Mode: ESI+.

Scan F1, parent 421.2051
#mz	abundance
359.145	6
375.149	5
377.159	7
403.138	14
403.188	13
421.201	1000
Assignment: Tentative composition C17H34NaO10+. This ion alone may not settle the call. RT = 235 s

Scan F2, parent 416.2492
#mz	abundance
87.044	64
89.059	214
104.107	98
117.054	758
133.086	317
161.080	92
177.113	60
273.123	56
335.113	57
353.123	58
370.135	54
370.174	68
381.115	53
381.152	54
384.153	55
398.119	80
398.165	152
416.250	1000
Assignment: Tentatively COC(=O)COCCOCCOCCOCCOCCOCCOCCO or a related isomer (C17H34O10, [M+NH4]+). Confidence 0.51. RT = 236 s.
Peak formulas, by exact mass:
- 87.044: C4H7O2+
- 89.059: C4H9O2+
- 117.054: C5H9O3+
- 133.086: C6H13O3+
- 161.080: C7H13O4+
- 416.250: precursor
Possible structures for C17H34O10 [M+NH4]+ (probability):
- 42% COC(=O)COCCOCCOCCOCCOCCOCCOCCO
- 58% something else

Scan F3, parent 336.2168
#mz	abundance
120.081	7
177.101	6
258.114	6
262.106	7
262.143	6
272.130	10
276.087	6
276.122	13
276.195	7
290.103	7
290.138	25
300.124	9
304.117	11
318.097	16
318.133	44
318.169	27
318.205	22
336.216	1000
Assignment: Probably not a sample metabolite as such: calcium adduct ion, CaC13H34N3O4+. Confidence 0.58. RT = 239 s

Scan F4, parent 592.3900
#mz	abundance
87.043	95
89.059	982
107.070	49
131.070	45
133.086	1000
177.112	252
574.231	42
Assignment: Ion C26H58NO13+, likely [M+NH4]+ of C26H54O13; structure open. Class: Organooxygen compounds. Confidence 0.75. RT = 241 s.
Peak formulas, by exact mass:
- 87.043: C4H7O2+
- 89.059: C4H9O2+
- 107.070: C4H11O3+
- 131.070: C6H11O3+
- 133.086: C6H13O3+
- 177.112: C8H17O4+
Possible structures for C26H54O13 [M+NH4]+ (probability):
- 43% CCOCCOCCOCCOCCOCCOCCOCCOCCOCCOCCOCCOCCO
- 5% OCCOCCOCCOCCOCCOCCCCOCCOCCOCCOCCOCCOCCO
- 52% something else

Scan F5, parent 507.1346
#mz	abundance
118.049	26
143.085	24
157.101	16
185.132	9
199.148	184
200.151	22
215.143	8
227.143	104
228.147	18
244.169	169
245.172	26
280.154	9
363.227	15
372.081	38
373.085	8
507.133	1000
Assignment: By mass alone: 157.101 C12H13+, 143.085 C11H11+, 118.049 C4H8NO3+. RT = 241 s

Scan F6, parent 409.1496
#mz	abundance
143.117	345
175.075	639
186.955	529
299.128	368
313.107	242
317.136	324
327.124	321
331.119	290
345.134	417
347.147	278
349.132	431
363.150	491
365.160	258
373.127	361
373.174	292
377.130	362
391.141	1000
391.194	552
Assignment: Mass differences fit 2 H2O to 373.127. By mass alone: 143.117 C7H15N2O+. RT = 243 s

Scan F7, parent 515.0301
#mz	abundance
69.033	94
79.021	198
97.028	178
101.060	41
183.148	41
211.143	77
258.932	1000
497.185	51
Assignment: By mass alone: 97.028 C5H5O2+, 69.033 C4H5O+. RT = 246 s

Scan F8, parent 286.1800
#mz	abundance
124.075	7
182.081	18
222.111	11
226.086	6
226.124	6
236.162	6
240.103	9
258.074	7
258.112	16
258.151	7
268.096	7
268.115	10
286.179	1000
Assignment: Tentative composition C18H24NO2+. This scan alone may not settle the call. RT = 246 s

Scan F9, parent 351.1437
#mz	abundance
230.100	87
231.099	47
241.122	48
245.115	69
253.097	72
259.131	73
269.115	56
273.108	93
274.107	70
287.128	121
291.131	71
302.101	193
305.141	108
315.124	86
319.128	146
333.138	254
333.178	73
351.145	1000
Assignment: Unknown. RT = 248 s

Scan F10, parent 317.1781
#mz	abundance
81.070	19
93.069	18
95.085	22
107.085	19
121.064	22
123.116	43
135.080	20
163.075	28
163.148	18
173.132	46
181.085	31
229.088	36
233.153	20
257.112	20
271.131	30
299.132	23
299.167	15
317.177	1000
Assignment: Formula candidates: C16H29O4S+ (85% of fragment height). If right, neutral C16H28O4S, [M+H]+. Under C16H29O4S+: fragments: 299.167 C16H27O3S+, 233.153 C15H21O2+, 229.088 C11H17O3S+, 181.085 C10H13O3+, 173.132 C13H17+, 163.148 C12H19+, 163.075 C10H11O2+, 135.080 C9H11O+, 123.116 C9H15+, 121.064 C8H9O+, 107.085 C8H11+, 95.085 C7H11+, 93.069 C7H9+, 81.070 C6H9+. Mass differences fit H2O to 299.167. RT = 251 s

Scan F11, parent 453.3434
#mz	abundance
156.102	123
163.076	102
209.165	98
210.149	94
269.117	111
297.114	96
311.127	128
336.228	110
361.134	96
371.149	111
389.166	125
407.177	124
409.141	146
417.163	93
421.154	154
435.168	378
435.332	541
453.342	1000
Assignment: The ion is C24H45N4O4+. This scan alone may not settle the call. RT = 251 s

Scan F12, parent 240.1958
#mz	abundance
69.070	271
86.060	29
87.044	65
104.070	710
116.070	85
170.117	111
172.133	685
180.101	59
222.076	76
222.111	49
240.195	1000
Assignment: Ion C14H26NO2+, likely [M+H]+ of C14H25NO2; structure open. Confidence 0.85. RT = 253 s.
Peak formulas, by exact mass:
- 69.070: C5H9+
- 86.060: C4H8NO+
- 87.044: C4H7O2+
- 104.070: C4H10NO2+
- 116.070: C5H10NO2+
- 170.117: C9H16NO2+
- 172.133: C9H18NO2+
- 240.195: precursor
Possible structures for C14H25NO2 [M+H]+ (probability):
- 11% CC(C)=CCN(CC=C(C)C)CCCC(=O)O (in silico)
- 89% something else

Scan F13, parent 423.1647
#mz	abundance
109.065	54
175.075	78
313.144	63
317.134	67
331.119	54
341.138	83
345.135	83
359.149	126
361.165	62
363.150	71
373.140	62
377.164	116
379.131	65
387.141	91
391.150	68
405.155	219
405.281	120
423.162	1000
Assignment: Ion C21H27O9+, likely [M+H]+ of C21H26O9; structure open. RT = 255 s

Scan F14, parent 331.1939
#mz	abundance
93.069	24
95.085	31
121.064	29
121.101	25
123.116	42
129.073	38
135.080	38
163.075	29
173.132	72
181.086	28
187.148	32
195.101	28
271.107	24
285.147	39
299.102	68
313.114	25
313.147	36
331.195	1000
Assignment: By mass alone: 173.132 C13H17+, 123.116 C9H15+, 121.101 C9H13+, 121.064 C8H9O+, 95.085 C7H11+, 93.069 C7H9+. RT = 255 s

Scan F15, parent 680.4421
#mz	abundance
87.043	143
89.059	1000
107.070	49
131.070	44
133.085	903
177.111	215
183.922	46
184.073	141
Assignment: Ion C30H66NO15+, likely [M+NH4]+ of C30H62O15; structure open. Class: Organooxygen compounds. Confidence 0.86. RT = 258 s.
Peak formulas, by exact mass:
- 87.043: C4H7O2+
- 89.059: C4H9O2+
- 107.070: C4H11O3+
- 131.070: C6H11O3+
- 133.085: C6H13O3+
- 177.111: C8H17O4+
- 184.073: C9H12O4+•
Possible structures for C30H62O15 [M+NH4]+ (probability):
- 43% CCOCCOCCOCCOCCOCCOCCOCCOCCOCCOCCOCCOCCOCCOCCO
- 17% OCCOCCOCCOCCOCCOCCOCCCCOCCOCCOCCOCCOCCOCCOCCO
- 40% something else

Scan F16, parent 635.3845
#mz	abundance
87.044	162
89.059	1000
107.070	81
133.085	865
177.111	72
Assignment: [M+H]+ of C28H58O15, probably HO-PEG14-OH, OCCOCCOCCOCCOCCOCCOCCOCCOCCOCCOCCOCCOCCOCCO. Class: Organooxygen compounds. Confidence 0.71. RT = 258 s.
Peak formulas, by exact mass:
- 87.044: C4H7O2+
- 89.059: C4H9O2+ (*CCOCCO)
- 107.070: C4H11O3+ (*OCCOCCO)
- 133.085: C6H13O3+ (*CCOCCOCCO)
- 177.111: C8H17O4+ (*CCOCCOCCOCCO)
Possible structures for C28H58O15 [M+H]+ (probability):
- 71% HO-PEG14-OH, OCCOCCOCCOCCOCCOCCOCCOCCOCCOCCOCCOCCOCCOCCO
- 29% something else

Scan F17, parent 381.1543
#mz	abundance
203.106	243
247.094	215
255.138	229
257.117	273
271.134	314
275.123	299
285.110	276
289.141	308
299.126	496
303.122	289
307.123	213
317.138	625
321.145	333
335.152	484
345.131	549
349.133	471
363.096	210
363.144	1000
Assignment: Mass differences fit 2 H2O to 345.131, CH2O2 + H2O to 317.138. RT = 260 s

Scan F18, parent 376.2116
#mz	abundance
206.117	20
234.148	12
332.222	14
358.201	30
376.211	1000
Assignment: Ion C21H30NO5+, likely [M+H]+ of C21H29NO5; structure open. Confidence 0.73. RT = 261 s.
Peak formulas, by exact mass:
- 206.117: C12H16NO2+
- 234.148: C14H20NO2+
- 358.201: C21H28NO4+
- 376.211: precursor
Possible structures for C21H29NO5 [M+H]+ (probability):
- 48% CCC1C2C(CCCN3C(C4CCC(=O)O4)CCC23)OC12C=C(C)C(=O)O2
- 3% CC1=CC(C2OC3CCCN4C(C5CCC(=O)O5)CCC4C3C2C)OC1=O (in silico)
- 49% something else

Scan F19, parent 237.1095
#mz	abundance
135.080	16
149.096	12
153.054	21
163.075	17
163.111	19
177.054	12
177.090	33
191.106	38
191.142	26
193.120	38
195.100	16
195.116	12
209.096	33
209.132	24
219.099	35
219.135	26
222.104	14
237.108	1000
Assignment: Tentative composition C11H18NaO4+. RT = 261 s

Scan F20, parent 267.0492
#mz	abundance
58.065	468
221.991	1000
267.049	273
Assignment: Tentatively 5-Bromo-DMT, CN(C)CCc1c[nH]c2ccc(Br)cc12 (C12H15BrN2, [M+H]+). Class: Indoles and derivatives. Confidence 0.52. RT = 264 s.
Peak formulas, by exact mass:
- 58.065: C3H8N+
- 221.991: C10H9BrN+
- 267.049: precursor
Possible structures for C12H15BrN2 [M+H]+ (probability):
- 52% 5-Bromo-DMT, CN(C)CCc1c[nH]c2ccc(Br)cc12
- 10% 2-(6-bromo-1H-indol-3-yl)-N,N-dimethylethanamine, CN(C)CCc1c[nH]c2cc(Br)ccc12
- 38% something else

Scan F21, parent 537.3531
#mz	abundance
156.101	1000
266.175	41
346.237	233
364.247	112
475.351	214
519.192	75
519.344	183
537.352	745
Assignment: Tentative composition C29H49N2O7+. Confidence 0.85. RT = 265 s.
Peak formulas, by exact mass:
- 156.101: C8H14NO2+
- 266.175: C15H24NO3+
- 346.237: C21H32NO3+
- 364.247: C21H34NO4+
- 475.351: C28H47N2O4+
- 537.352: precursor

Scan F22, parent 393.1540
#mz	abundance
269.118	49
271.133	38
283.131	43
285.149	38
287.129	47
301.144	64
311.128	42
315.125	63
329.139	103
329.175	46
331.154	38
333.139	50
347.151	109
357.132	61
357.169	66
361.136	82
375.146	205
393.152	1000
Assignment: The ion is C20H25O8+. This scan alone may not settle the call. RT = 269 s

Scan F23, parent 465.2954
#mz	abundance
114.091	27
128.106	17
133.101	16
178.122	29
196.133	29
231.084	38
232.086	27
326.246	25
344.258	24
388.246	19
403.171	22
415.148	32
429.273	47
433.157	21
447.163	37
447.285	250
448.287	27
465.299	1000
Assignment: Mass differences fit 2 H2O to 429.273. By mass alone: 133.101 C10H13+, 128.106 C7H14NO+, 114.091 C6H12NO+. RT = 270 s

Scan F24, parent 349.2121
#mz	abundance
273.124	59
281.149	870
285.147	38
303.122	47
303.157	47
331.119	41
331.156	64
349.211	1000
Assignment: The ion is C19H29N2O4+. This scan alone may not settle the call. Confidence 0.97. RT = 272 s.
Peak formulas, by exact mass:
- 281.149: C14H21N2O4+
- 285.147: C18H21O3+
- 349.211: precursor

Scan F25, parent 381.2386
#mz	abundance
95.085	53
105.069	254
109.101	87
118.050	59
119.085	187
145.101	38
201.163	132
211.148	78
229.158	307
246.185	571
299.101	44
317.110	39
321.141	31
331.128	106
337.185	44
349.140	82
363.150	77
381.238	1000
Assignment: Formula candidates: C20H33N2O5+ (62% of fragment height). If right, neutral C20H32N2O5, [M+H]+. Under C20H33N2O5+: main product ions: 246.185 C16H24NO+, 229.158 C16H21O+, 201.163 C15H21+, 145.101 C11H13+, 119.085 C9H11+, 118.050 C4H8NO3+, 109.101 C8H13+, 105.069 C8H9+, 95.085 C7H11+. RT = 274 s

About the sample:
Source given for the study: environmental samples
Mass spectrometer: LTQ Orbitrap Elite
Material: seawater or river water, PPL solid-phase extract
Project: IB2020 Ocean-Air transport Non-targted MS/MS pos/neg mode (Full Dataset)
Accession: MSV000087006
